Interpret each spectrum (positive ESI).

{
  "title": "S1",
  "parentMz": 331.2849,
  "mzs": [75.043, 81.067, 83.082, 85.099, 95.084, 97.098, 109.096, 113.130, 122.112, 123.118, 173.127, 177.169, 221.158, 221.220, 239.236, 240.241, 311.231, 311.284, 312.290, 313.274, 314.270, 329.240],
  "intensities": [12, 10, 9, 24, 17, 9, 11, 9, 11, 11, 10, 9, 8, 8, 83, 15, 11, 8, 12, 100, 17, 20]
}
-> Tentatively the lipid MG 16:0 (C19H38O4, [M+H]+). A better scan would help confirm this. Observed at 9.6 min.
Peak assignments: 95.084: C7H11+; 239.236: C16H31O+ loss of C3H8O3; 313.274: C19H37O3+ loss of H2O

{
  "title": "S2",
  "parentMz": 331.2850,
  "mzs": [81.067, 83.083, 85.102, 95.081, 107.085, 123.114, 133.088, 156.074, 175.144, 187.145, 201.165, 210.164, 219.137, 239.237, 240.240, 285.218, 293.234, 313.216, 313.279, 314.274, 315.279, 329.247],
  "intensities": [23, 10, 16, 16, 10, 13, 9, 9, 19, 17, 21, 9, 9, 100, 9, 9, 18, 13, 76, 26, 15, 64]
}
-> The ion is C19H39O4+. Some main peaks are unassigned, so the spectrum may be mixed. Observed at 9.7 min.

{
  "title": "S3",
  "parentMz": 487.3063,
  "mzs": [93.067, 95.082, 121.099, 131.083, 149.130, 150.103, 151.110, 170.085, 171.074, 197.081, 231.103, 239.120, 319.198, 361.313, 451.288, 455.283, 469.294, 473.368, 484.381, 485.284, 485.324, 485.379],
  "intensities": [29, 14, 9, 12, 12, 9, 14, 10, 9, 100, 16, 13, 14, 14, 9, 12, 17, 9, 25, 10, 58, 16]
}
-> The ion is C29H43O6+. A better scan would help confirm this. Observed at 9.7 min.

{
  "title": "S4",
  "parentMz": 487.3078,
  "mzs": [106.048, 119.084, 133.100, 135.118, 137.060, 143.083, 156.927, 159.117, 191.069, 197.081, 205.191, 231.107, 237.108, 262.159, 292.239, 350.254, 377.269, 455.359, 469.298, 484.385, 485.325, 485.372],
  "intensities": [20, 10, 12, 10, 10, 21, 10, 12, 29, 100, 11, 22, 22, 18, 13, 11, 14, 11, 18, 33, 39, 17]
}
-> Ion formula probably C29H43O6+. A better scan would help confirm this. Observed at 9.7 min.

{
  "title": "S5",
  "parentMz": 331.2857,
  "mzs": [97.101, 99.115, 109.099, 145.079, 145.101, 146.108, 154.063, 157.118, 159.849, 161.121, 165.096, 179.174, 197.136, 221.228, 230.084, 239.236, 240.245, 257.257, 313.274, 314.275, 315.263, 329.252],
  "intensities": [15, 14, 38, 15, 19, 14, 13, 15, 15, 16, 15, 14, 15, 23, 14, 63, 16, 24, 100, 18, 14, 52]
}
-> The ion is C19H39O4+. A better scan would help confirm this. Some main peaks are unassigned, so the spectrum may be mixed. Observed at 9.7 min.

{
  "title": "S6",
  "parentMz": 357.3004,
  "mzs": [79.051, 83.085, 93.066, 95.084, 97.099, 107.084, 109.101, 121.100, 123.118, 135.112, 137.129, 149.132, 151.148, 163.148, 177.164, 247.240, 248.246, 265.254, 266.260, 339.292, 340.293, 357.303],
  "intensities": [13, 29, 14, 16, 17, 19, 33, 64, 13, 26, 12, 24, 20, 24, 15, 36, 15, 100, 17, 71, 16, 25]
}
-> The ion is C21H41O4+. A better scan would help confirm this. Observed at 9.7 min.

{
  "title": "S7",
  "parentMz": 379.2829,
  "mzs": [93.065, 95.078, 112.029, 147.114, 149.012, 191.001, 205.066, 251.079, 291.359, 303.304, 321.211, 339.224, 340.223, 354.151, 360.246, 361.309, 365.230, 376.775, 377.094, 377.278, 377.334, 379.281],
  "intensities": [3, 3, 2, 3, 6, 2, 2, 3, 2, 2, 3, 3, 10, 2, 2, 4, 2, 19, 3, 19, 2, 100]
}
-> Ion formula probably C21H40NaO4+. This ion alone may not settle the call. Observed at 9.7 min.

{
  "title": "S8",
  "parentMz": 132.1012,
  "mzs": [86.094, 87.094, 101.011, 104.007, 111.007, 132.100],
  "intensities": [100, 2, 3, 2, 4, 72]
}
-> Ion formula probably C6H14NO2+. A better scan would help confirm this. Observed at 9.7 min.

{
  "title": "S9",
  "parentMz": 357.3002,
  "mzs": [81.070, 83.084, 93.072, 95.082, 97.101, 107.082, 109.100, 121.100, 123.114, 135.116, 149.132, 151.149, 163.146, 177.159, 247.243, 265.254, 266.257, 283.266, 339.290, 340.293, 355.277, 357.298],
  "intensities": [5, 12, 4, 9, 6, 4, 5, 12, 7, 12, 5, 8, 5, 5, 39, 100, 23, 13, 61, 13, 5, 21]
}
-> The ion is C21H41O4+. A better scan would help confirm this. Observed at 9.8 min.

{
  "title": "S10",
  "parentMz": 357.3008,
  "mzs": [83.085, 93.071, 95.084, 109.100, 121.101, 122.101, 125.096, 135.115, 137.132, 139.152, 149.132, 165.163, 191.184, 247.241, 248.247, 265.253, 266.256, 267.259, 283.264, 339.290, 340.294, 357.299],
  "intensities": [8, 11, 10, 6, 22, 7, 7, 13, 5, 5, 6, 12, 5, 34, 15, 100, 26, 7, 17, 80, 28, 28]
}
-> The ion is C21H41O4+. A better scan would help confirm this. Observed at 9.8 min.

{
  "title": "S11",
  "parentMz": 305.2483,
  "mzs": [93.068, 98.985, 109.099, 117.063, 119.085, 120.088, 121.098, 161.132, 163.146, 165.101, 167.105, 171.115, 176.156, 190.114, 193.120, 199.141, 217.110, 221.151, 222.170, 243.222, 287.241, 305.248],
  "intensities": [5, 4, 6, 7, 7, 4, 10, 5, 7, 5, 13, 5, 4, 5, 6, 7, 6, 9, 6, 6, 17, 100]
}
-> The ion is C20H33O2+. Observed at 9.8 min.

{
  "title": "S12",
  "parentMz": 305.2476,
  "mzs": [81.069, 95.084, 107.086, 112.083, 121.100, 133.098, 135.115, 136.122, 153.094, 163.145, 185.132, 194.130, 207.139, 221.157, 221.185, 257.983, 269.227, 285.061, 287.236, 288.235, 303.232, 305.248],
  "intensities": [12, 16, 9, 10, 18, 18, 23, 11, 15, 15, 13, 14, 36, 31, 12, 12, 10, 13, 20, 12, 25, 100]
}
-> The ion is C20H33O2+. Observed at 9.8 min.

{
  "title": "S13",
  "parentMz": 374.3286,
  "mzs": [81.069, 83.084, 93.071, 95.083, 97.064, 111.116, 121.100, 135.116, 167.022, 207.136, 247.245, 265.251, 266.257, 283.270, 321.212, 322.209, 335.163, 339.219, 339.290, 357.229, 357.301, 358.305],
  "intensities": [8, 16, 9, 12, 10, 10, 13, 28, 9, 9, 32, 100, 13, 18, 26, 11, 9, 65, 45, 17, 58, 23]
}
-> Ion formula probably C21H44NO4+. A better scan would help confirm this. Observed at 9.9 min.

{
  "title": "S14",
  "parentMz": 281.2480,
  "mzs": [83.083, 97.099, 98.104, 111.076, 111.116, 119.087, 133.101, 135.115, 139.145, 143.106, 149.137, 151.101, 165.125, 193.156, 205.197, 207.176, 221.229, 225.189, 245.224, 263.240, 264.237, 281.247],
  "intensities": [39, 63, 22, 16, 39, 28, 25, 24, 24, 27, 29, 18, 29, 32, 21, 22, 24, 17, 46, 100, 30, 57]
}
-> The ion is C18H33O2+. Some main peaks are unassigned, so the spectrum may be mixed. Observed at 9.9 min.

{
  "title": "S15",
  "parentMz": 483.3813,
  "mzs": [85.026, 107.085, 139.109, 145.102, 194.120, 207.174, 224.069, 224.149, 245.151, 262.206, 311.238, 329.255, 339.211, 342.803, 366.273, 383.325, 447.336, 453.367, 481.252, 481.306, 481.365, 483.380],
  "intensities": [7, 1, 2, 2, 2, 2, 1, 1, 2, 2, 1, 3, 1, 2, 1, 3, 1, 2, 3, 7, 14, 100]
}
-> Ion formula probably C30H52NaO3+. A better scan would help confirm this. Observed at 9.9 min.

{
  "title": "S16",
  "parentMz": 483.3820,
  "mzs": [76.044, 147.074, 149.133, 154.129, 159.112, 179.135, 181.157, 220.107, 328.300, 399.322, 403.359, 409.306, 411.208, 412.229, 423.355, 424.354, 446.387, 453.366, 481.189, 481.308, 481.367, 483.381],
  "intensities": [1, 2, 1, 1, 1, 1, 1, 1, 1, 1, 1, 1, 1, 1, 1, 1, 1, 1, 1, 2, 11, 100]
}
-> Ion formula probably C30H52NaO3+. A better scan would help confirm this. Observed at 9.9 min.

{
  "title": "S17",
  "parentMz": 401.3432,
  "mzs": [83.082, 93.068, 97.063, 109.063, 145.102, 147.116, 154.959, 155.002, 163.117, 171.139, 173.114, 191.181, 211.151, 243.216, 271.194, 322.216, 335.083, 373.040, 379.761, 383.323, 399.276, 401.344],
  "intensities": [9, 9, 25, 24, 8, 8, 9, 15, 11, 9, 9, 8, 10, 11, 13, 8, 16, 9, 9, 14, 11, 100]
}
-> Fragments with one fitting formula: 147.116 C11H15+. Formula: undetermined. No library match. Observed at 10.0 min.

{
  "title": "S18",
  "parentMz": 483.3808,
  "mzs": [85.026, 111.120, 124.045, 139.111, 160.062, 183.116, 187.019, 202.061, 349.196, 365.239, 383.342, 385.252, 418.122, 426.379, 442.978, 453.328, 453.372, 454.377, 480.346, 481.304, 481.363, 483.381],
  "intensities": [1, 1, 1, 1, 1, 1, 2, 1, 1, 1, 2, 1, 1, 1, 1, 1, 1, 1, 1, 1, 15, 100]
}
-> Ion formula probably C30H52NaO3+. Observed at 10.0 min.

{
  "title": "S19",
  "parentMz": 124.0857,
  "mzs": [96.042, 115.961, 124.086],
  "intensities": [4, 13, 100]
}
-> Likely inorganic or metal-containing ion. A better scan would help confirm this. Observed at 10.0 min.

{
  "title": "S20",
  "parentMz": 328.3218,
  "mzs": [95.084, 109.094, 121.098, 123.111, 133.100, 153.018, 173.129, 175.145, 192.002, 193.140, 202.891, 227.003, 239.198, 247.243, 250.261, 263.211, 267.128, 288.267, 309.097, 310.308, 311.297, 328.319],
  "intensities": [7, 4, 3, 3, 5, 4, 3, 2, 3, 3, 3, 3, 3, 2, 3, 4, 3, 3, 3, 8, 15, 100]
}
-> Ion formula probably C20H42NO2+. Observed at 10.0 min.

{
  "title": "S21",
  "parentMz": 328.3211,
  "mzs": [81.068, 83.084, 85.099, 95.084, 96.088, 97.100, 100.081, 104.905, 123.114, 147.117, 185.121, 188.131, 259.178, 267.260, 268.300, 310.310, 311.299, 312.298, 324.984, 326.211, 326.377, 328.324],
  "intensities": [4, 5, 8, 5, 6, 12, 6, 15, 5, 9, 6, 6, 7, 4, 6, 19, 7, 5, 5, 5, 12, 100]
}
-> Neutral losses: H2O to 310.310, C2H4O2 to 268.300. Formula: undetermined. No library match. Observed at 10.0 min.

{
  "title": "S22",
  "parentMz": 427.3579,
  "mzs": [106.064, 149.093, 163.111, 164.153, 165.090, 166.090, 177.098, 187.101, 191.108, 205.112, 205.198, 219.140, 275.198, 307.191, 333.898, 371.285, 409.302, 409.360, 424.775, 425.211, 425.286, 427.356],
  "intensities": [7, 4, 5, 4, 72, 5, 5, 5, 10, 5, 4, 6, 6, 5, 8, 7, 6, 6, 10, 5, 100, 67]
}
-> The ion is C29H47O2+. A better scan would help confirm this. Observed at 10.1 min.

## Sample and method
Species: Mus musculus
Acquired on: maXis
Preparation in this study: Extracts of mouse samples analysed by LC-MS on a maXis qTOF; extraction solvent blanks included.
Genotype: Iga knockout
Model: MUP-uPA
Study: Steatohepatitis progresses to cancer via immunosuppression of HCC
